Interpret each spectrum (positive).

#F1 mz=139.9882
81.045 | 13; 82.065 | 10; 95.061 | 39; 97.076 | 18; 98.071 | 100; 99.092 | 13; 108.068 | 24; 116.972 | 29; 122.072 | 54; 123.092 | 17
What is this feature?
Formula: undetermined. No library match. RT 482 s.

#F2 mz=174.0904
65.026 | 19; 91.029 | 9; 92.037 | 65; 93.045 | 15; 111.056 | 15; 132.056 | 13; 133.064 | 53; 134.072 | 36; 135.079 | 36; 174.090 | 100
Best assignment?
Small ions: 134.072 C7H8N3+, 132.056 C7H6N3+. Formula: undetermined. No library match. RT 483 s.

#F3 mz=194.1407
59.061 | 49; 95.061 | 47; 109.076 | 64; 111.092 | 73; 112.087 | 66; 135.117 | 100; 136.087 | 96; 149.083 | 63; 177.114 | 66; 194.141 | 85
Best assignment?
Best ion formula, uncertain: C9H16N5+. This scan alone may not settle the call. (p = 0.73). RT 484 s.
Annotated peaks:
- 59.061 C2H7N2+
- 95.061 C5H7N2+ (loss of C4H9N3)
- 109.076 C6H9N2+ (loss of C3H7N3)
- 111.092 C6H11N2+ (loss of C3H5N3)
- 112.087 C5H10N3+ (loss of C4H6N2)
- 136.087 C7H10N3+ (loss of C2H6N2)
- 149.083 C7H9N4+ (loss of C2H7N)
- 194.141 C9H16N5+ precursor

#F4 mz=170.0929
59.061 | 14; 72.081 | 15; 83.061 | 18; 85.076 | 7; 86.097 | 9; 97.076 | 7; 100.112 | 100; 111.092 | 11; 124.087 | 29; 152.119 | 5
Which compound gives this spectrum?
Likely formula C7H11N3O2 ([M+H]+, ion C7H12N3O2+). Some main peaks are unassigned, so the spectrum may be mixed. RT 486 s.

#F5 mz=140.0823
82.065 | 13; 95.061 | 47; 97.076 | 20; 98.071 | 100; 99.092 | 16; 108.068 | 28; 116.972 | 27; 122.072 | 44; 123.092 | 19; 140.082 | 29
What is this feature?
Likely formula C6H9N3O ([M+H]+, ion C6H10N3O+). (p = 0.84). RT 487 s.
Annotated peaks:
- 82.065 C5H8N+ (loss of CH2N2O)
- 95.061 C5H7N2+ (loss of CH3NO)
- 97.076 C5H9N2+ (loss of HNCO)
- 98.071 C4H8N3+ (loss of C2H2O)
- 122.072 C6H8N3+ (loss of H2O)
- 140.082 C6H10N3O+ precursor

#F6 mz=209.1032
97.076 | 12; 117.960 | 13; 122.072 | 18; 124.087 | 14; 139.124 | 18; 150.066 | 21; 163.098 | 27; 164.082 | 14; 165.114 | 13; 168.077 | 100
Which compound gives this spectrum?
Best ion formula, uncertain: C9H13N4O2+. (p = 0.88). RT 488 s.
Annotated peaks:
- 97.076 C5H9N2+
- 122.072 C6H8N3+ (loss of C3H5NO2)
- 124.087 C6H10N3+ (loss of C3H3NO2)
- 150.066 C7H8N3O+ (loss of C2H5NO)
- 163.098 C8H11N4+ (loss of CH2O2)
- 164.082 C8H10N3O+ (loss of CH3NO)
- 165.114 C8H13N4+ (loss of CO2)
- 168.077 C7H10N3O2+ (loss of C2H3N)

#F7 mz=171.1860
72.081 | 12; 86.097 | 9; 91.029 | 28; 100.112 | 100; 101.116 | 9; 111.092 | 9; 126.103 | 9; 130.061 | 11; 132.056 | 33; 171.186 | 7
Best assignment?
Likely formula C10H22N2 ([M+H]+, ion C10H23N2+). (p = 0.79). RT 489 s.
Annotated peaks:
- 72.081 C4H10N+ (loss of C6H13N)
- 86.097 C5H12N+ (loss of C5H11N)
- 100.112 C6H14N+ (loss of C4H9N)
- 171.186 C10H23N2+ precursor

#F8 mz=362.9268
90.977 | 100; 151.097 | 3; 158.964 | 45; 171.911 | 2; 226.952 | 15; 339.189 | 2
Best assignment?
Likely salt cluster ion: C5H5O10Na6+. (p = 0.94). RT 491 s.

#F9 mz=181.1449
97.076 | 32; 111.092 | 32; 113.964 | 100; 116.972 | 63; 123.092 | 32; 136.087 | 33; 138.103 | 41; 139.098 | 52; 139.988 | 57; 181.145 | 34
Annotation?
The ion is C9H17N4+. This scan alone may not settle the call. (p = 0.96). RT 491 s.
Annotated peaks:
- 97.076 C5H9N2+ (loss of C4H8N2)
- 111.092 C6H11N2+ (loss of C3H6N2)
- 123.092 C7H11N2+ (loss of C2H6N2)
- 136.087 C7H10N3+ (loss of C2H7N)
- 138.103 C7H12N3+ (loss of C2H5N)
- 139.098 C6H11N4+ (loss of C3H6)
- 181.145 C9H17N4+ precursor

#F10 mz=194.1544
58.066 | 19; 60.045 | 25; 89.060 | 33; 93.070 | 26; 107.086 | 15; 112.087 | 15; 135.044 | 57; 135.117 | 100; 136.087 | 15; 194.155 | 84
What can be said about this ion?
Likely formula C12H19NO ([M+H]+, ion C12H20NO+). This scan alone may not settle the call. (p = 0.83). RT 493 s.
Annotated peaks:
- 58.066 C3H8N+
- 60.045 C2H6NO+
- 93.070 C7H9+
- 107.086 C8H11+ (loss of C4H9NO)
- 135.117 C10H15+ (loss of C2H5NO)
- 194.155 C12H20NO+ precursor

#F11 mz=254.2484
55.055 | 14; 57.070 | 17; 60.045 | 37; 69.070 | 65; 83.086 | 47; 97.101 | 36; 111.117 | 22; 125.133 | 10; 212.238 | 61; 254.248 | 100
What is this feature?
Likely formula C16H31NO ([M+H]+, ion C16H32NO+). (p = 0.80). RT 493 s.
Annotated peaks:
- 55.055 C4H7+
- 57.070 C4H9+
- 60.045 C2H6NO+
- 69.070 C5H9+
- 83.086 C6H11+
- 97.101 C7H13+
- 111.117 C8H15+
- 125.133 C9H17+
- 212.238 C14H30N+ (loss of C2H2O)
- 254.248 C16H32NO+ precursor

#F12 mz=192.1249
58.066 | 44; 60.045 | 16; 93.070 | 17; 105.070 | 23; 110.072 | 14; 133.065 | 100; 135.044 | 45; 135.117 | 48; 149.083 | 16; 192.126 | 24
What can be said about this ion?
The ion is C9H14N5+. This scan alone may not settle the call. RT 493 s.

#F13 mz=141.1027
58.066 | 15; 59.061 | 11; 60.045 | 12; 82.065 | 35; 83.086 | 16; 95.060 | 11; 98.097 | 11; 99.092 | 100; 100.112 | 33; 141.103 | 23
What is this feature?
Likely formula C7H12N2O ([M+H]+, ion C7H13N2O+). (p = 0.85). RT 494 s.
Annotated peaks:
- 58.066 C3H8N+ (loss of C4H5NO)
- 59.061 C2H7N2+ (loss of C5H6O)
- 60.045 C2H6NO+ (loss of C5H7N)
- 82.065 C5H8N+ (loss of C2H5NO)
- 83.086 C6H11+ (loss of CH2N2O)
- 95.060 C5H7N2+ (loss of C2H6O)
- 98.097 C6H12N+ (loss of HNCO)
- 99.092 C5H11N2+ (loss of C2H2O)
- 141.103 C7H13N2O+ precursor

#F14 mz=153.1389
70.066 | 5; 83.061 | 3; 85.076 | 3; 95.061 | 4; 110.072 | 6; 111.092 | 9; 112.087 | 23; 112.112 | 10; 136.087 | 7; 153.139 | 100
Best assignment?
The ion is C9H17N2+. (p = 0.96). RT 494 s.
Annotated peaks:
- 70.066 C4H8N+ (loss of C5H9N)
- 83.061 C4H7N2+ (loss of C5H10)
- 85.076 C4H9N2+ (loss of C5H8)
- 95.061 C5H7N2+ (loss of C4H10)
- 111.092 C6H11N2+ (loss of C3H6)
- 112.112 C7H14N+ (loss of C2H3N)
- 153.139 C9H17N2+ precursor

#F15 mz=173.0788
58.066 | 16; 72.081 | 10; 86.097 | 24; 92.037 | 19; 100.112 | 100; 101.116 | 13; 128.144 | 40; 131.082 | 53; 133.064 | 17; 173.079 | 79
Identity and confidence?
Small ions: 131.082 C5H11N2O2+. Formula: undetermined. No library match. RT 495 s.

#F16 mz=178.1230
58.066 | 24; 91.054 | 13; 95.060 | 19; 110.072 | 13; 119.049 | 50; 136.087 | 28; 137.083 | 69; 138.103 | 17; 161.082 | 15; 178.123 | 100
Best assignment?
The ion is C11H16NO+. This scan alone may not settle the call. RT 495 s.

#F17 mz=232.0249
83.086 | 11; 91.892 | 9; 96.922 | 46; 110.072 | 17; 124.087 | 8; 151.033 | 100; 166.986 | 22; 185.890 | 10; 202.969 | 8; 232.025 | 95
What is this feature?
Formula: undetermined. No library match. RT 495 s.

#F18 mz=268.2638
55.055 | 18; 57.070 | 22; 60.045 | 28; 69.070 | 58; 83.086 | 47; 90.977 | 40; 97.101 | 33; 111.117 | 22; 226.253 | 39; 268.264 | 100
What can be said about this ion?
Best ion formula, uncertain: C17H34NO+. (p = 0.88). RT 496 s.
Annotated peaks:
- 55.055 C4H7+
- 57.070 C4H9+
- 60.045 C2H6NO+
- 69.070 C5H9+
- 83.086 C6H11+
- 97.101 C7H13+
- 111.117 C8H15+
- 226.253 C15H32N+ (loss of C2H2O)
- 268.264 C17H34NO+ precursor

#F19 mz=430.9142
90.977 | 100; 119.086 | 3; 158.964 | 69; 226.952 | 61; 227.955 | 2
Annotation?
Likely salt cluster ion: C6H6O12Na7+. (p = 0.84). RT 496 s.

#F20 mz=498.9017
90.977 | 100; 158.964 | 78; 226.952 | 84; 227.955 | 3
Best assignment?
Likely salt cluster ion: C7H3O10F6Na6+. (p = 0.96). RT 496 s.

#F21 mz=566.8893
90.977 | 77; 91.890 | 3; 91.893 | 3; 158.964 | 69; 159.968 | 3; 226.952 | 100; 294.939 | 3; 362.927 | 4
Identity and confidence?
Likely inorganic or metal-containing ion. (p = 0.80). RT 496 s.

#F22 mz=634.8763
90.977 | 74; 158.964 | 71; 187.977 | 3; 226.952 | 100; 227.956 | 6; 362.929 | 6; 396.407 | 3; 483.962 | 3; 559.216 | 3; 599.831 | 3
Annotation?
Likely inorganic or metal-containing ion. (p = 0.80). RT 496 s.

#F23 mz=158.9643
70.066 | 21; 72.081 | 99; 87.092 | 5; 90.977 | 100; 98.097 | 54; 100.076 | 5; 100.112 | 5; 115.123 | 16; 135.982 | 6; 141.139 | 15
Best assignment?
Likely inorganic or metal-containing ion. This scan alone may not settle the call. (p = 0.78). RT 498 s.

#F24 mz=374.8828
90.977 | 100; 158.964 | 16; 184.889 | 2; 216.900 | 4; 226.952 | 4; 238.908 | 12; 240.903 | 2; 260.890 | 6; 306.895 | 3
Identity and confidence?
Likely inorganic or metal-containing ion. (p = 0.80). RT 498 s.

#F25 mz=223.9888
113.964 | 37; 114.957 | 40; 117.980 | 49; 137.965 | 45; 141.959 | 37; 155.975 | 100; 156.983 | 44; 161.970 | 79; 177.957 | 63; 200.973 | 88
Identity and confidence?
Likely inorganic or metal-containing ion. (p = 0.80). RT 498 s.

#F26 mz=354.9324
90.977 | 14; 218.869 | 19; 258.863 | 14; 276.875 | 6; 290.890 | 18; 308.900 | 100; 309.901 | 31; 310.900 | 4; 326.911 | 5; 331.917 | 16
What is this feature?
Likely inorganic or metal-containing ion. (p = 0.80). RT 499 s.

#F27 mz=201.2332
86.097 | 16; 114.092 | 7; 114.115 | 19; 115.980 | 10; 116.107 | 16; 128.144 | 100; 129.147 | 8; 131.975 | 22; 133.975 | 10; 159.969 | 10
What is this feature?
Likely formula C12H28N2 ([M+H]+, ion C12H29N2+). (p = 0.80). RT 499 s.
Candidates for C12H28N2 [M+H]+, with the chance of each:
- 13% N,N,N',N'-tetraethylbutane-1,4-diamine, CCN(CC)CCCCN(CC)CC
- 87% not listed
Annotated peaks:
- 86.097 C5H12N+
- 128.144 C8H18N+ (loss of C4H11N)

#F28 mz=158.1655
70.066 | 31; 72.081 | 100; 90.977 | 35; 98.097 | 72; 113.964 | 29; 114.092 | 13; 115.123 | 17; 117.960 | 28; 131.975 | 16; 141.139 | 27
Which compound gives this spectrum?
Likely formula C8H19N3 ([M+H]+, ion C8H20N3+). This scan alone may not settle the call. (p = 0.82). RT 500 s.
Candidates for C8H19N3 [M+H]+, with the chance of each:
- 18% 1,4,7-Triazacycloundecane, C1CCNCCNCCNC1
- 3% 1,4,8-triazacycloundecane, C1CNCCCNCCNC1
- 79% not listed
Annotated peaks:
- 70.066 C4H8N+ (loss of C4H12N2)
- 72.081 C4H10N+ (loss of C4H10N2)
- 98.097 C6H12N+ (loss of C2H8N2)
- 115.123 C6H15N2+ (loss of C2H5N)
- 141.139 C8H17N2+ (loss of NH3)

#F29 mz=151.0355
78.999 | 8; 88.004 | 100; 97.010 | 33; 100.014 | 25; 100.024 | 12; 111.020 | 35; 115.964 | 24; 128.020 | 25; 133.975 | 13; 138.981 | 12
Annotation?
Likely magnesium adduct ion: MgC5H7N2O2+. This scan alone may not settle the call. (p = 0.77). RT 500 s.

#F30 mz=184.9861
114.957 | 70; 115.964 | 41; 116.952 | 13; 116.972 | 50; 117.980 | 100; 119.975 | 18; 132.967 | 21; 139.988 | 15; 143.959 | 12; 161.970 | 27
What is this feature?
Likely inorganic or metal-containing ion. (p = 0.80). RT 500 s.

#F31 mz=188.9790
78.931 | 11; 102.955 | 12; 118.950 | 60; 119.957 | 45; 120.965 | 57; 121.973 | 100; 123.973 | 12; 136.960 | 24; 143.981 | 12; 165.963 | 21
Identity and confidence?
Likely inorganic or metal-containing ion. (p = 0.80). RT 500 s.

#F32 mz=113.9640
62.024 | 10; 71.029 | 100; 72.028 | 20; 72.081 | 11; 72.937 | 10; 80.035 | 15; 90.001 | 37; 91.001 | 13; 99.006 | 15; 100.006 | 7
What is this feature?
Formula: undetermined. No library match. RT 501 s.

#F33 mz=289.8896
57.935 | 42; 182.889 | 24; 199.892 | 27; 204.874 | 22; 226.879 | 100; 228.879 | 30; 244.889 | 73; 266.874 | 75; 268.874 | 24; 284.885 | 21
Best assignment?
Likely inorganic or metal-containing ion. (p = 0.80). RT 501 s.

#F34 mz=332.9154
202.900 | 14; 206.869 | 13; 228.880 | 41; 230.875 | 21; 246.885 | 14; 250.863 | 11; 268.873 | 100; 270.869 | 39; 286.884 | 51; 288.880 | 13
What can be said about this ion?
Likely inorganic or metal-containing ion. (p = 0.80). RT 501 s.

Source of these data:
Sample origin: Homo sapiens
Acquired on: Q Exactive
Material: serum
Title: U19 T1000 Serum Untargeted Metabolomics
Keywords: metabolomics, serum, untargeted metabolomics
